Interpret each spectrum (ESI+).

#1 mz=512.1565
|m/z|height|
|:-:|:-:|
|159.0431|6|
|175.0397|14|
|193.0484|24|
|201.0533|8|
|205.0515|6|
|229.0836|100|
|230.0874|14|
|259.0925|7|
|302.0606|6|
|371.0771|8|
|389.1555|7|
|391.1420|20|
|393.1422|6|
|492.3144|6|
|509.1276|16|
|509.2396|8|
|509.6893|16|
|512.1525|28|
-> Ranked ion formulas (unconfirmed): C26H26NO10+, score 0.10. Elutes at 121 s.

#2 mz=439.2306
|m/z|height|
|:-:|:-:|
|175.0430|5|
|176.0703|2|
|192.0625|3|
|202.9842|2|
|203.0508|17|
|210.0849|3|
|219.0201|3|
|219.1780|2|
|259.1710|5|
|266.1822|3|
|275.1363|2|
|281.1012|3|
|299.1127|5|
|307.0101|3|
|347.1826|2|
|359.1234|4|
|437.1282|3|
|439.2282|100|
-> Tentative composition C21H36NaO8+. Elutes at 134 s.

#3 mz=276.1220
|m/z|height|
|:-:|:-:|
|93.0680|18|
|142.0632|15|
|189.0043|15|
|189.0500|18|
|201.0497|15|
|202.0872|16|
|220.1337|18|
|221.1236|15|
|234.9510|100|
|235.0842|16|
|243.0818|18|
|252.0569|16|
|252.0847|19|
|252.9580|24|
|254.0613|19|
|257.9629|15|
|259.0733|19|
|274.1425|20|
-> No confident match or formula. Elutes at 178 s.

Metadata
Organism or sample type: Citrus sinensis
Instrument: maXis 4G
Preparation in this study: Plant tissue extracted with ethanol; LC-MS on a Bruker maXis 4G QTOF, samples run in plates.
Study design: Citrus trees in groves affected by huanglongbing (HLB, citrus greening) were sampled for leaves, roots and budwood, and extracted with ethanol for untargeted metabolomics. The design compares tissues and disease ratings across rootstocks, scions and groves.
Sample: strain: Ruby Red; genotype: rootstock: 897 (Cleo x Flying Dragon Trifoliate); health: Non-Survivor; material: Roots; hlb disease rating: 3
Dataset: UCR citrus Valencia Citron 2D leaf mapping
